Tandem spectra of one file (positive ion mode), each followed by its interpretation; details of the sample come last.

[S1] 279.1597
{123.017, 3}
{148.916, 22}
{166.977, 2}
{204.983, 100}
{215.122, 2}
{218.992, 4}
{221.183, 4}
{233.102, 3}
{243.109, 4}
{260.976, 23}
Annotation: Best ion formula, uncertain: C16H23O4+. A better scan would help confirm this. Much of the strong signal is not assigned to this ion. It comes off at 0.1 min.

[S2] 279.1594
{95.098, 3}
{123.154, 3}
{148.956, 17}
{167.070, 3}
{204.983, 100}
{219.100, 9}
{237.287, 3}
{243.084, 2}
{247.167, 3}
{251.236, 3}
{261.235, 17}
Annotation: Best ion formula, uncertain: C16H23O4+. A better scan would help confirm this. Much of the strong signal is not assigned to this ion. It comes off at 0.9 min.

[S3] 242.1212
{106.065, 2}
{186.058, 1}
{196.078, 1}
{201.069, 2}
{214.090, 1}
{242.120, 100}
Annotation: Likely formula C12H19NO2S ([M+H]+, ion C12H20NO2S+). Estimated probability 0.86. It comes off at 0.9 min.
Peaks:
- m/z 106.065 C7H8N+
- m/z 186.058 C8H12NO2S+ (loss of C4H8)
- m/z 196.078 C10H14NOS+ (loss of C2H6O)
- m/z 214.090 C10H16NO2S+ (loss of C2H4)
- m/z 242.120 C12H20NO2S+ (precursor)

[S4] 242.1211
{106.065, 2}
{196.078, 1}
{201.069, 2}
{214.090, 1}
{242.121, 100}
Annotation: Likely formula C12H19NO2S ([M+H]+, ion C12H20NO2S+). A better scan would help confirm this. Estimated probability 0.73. It comes off at 1.4 min.
Peaks:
- m/z 106.065 C7H8N+
- m/z 214.090 C10H16NO2S+ (loss of C2H4)
- m/z 242.121 C12H20NO2S+ (precursor)
Ranked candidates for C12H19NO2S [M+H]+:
- CCSc1cc(OC)c(CCN)cc1OC (0.34)
- none of these (0.66)

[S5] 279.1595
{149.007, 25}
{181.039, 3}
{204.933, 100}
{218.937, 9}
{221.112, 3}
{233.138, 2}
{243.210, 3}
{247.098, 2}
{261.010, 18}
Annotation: Best ion formula, uncertain: C16H23O4+. A better scan would help confirm this. Much of the strong signal is not assigned to this ion. It comes off at 1.6 min.

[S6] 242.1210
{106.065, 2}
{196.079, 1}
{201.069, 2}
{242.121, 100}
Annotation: Best ion formula, uncertain: C12H20NO2S+. Estimated probability 0.62. It comes off at 1.8 min.
Peaks:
- m/z 106.065 C7H8N+
- m/z 196.079 C10H14NOS+ (loss of C2H6O)
- m/z 242.121 C12H20NO2S+ (precursor)

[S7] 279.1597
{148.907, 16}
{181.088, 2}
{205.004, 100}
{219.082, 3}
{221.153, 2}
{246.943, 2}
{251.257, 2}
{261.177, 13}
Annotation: Best ion formula, uncertain: C16H23O4+. A better scan would help confirm this. Much of the strong signal is not assigned to this ion. It comes off at 2.2 min.

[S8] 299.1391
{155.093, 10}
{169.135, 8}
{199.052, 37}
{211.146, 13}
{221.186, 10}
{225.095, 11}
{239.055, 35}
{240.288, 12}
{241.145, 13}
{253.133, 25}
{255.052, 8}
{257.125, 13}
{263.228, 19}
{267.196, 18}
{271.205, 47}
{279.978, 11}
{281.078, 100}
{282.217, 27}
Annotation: Best ion formula, uncertain: C17H19N2O3+. A better scan would help confirm this. Much of the strong signal is not assigned to this ion. It comes off at 2.4 min.

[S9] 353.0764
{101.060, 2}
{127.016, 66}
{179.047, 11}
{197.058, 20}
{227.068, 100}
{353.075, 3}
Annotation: Likely formula C9H22O10P2 ([M+H]+, ion C9H23O10P2+). Estimated probability 0.83. It comes off at 2.5 min.
Peaks:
- m/z 127.016 C2H8O4P+
- m/z 179.047 C6H12O4P+
- m/z 197.058 C6H14O5P+
- m/z 227.068 C7H16O6P+
- m/z 353.075 C9H23O10P2+ (precursor)
Ranked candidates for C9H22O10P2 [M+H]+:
- COP(=O)(OC)OCC(CO)(CO)COP(=O)(OC)OC (in silico) (0.18)
- none of these (0.82)

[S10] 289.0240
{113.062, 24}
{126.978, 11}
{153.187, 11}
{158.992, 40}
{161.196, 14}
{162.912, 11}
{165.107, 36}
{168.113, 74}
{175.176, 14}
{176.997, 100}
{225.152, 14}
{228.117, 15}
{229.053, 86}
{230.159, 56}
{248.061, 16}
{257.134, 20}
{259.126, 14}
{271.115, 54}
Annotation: Best ion formula, uncertain: C7H15O8P2+. A better scan would help confirm this. Much of the strong signal is not assigned to this ion. It comes off at 2.6 min.

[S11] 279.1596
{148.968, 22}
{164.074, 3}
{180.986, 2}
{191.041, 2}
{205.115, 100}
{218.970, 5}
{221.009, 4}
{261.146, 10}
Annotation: Composition C16H23O4+; not identified further. A better scan would help confirm this. Much of the strong signal is not assigned to this ion. It comes off at 2.6 min.

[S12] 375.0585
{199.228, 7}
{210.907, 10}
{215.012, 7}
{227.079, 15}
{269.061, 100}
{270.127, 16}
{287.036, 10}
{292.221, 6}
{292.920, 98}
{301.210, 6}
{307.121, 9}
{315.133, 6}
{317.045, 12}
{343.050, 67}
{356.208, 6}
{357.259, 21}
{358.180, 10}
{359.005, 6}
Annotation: Best ion formula, uncertain: C9H22NaO10P2+. Another ion of the same compound would help confirm this. Much of the strong signal is not assigned to this ion. It comes off at 2.7 min.

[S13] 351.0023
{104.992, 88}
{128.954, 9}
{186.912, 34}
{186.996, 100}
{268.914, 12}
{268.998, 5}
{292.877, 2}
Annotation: Probably not a sample metabolite as such: salt cluster ion, C8H12O8Na5+. Estimated probability 0.97. It comes off at 2.8 min.

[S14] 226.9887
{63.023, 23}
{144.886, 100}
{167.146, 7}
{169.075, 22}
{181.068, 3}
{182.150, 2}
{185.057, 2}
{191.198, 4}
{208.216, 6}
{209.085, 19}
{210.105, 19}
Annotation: Reads as inorganic or metal-containing ion. A better scan would help confirm this. Estimated probability 0.70. It comes off at 2.8 min.

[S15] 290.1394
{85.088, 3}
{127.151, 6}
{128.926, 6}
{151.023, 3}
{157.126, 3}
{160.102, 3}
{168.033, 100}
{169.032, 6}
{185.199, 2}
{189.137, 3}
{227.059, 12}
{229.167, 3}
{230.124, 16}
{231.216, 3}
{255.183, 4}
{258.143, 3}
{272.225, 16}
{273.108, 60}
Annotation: Composition C16H20NO4+; not identified further. A better scan would help confirm this. Much of the strong signal is not assigned to this ion. It comes off at 2.9 min.

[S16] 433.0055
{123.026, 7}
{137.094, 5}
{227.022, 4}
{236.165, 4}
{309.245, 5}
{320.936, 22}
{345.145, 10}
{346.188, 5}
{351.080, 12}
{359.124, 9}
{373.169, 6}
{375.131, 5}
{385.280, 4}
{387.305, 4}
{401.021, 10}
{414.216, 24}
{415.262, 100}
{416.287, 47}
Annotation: Probably not a sample metabolite as such: salt cluster ion, C10H15O10Na6+. A better scan would help confirm this. Estimated probability 0.75. It comes off at 2.9 min.

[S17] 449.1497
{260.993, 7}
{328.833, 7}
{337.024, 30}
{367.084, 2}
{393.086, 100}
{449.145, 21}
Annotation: Neutral losses: C4H8 to 393.086. Ranked ion formulas (unconfirmed): C20H25N4O6S+ (score 0.14, explains 76%). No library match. It comes off at 3.0 min.

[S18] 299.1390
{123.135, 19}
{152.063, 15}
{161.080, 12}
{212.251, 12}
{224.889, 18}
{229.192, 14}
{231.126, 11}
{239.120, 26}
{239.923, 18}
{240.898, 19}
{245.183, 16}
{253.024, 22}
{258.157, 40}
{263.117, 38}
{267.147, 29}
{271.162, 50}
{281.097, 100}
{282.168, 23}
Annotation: Best ion formula, uncertain: C17H19N2O3+. A better scan would help confirm this. Much of the strong signal is not assigned to this ion. It comes off at 3.1 min.

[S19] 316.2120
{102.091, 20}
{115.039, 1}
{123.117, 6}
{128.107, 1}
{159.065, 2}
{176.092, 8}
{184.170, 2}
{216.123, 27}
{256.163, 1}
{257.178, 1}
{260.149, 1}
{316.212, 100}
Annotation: Tentatively COC(=O)CCC(=O)OCCN1C(C)(C)CC(O)CC1(C)C (C16H29NO5, [M+H]+). Class: Fatty Acyls. Estimated probability 0.61. It comes off at 3.1 min.
Peaks:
- m/z 102.091 C5H12NO+
- m/z 123.117 C9H15+
- m/z 159.065 C7H11O4+
- m/z 176.092 C7H14NO4+
- m/z 184.170 C11H22NO+
- m/z 216.123 C10H18NO4+
- m/z 260.149 C12H22NO5+ (loss of C4H8)
- m/z 316.212 C16H30NO5+ (precursor)
Ranked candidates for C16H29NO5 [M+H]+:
- COC(=O)CCC(=O)OCCN1C(C)(C)CC(O)CC1(C)C (0.61)
- C=C(CC(=O)OC)OOCCN1C(C)(C)CC(O)CC1(C)C (0.07)
- COC(=O)CCC(=O)OCCN1C(C)(C)CCC(O)C1(C)C (0.05)
- none of these (0.27)

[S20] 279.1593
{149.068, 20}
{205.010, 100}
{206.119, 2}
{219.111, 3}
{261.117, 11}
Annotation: Composition C16H23O4+; not identified further. A better scan would help confirm this. Much of the strong signal is not assigned to this ion. It comes off at 3.4 min.

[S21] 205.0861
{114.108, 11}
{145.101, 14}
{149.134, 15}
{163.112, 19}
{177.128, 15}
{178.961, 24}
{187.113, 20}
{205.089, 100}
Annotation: Best ion formula, uncertain: C12H13O3+. A better scan would help confirm this. It comes off at 3.4 min.

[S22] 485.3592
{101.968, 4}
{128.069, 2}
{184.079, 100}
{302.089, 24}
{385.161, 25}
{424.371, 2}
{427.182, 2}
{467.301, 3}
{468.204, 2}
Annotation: Best ion formula, uncertain: C26H49N2O6+. A better scan would help confirm this. Much of the strong signal is not assigned to this ion. It comes off at 3.5 min.

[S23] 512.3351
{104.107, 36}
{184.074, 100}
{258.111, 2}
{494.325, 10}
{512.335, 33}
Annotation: A weak lead: LPC 16:0;O, C24H50NO8P, [M+H]+. Estimated probability 0.99. It comes off at 3.6 min.
Peaks:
- m/z 104.107 C5H14NO+
- m/z 184.074 C5H15NO4P+
- m/z 494.325 C24H49NO7P+ (loss of H2O)
- m/z 512.335 C24H51NO8P+ (precursor)

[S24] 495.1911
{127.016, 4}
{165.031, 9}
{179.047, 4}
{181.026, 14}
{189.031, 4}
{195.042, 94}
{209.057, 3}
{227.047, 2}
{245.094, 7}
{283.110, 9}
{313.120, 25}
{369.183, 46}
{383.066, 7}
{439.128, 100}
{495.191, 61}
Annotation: Neutral losses: C4H8 to 439.128. Ranked ion formulas (unconfirmed): C21H37O9P2+ (score 0.81, explains 98%). If right, neutral C21H36O9P2, [M+H]+. Under C21H37O9P2+: main product ions: 439.128 C17H29O9P2+, 383.066 C13H21O9P2+, 369.183 C19H30O5P+, 313.120 C15H22O5P+, 283.110 C14H20O4P+, 245.094 C11H18O4P+, 195.042 C6H12O5P+, 181.026 C5H10O5P+, 179.047 C6H12O4P+, 165.031 C5H10O4P+, 127.016 C2H8O4P+. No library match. It comes off at 3.6 min.

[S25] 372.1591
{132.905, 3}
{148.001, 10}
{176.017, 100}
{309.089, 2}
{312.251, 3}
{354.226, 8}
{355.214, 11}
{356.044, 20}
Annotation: Best ion formula, uncertain: C19H23ClN5O+. A better scan would help confirm this. Much of the strong signal is not assigned to this ion. It comes off at 3.7 min.

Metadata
Instrument: LTQ Velos ETD
Sample metadata: method: LC-MS/MS lipidomics positive mode; run type: pooled QC
Data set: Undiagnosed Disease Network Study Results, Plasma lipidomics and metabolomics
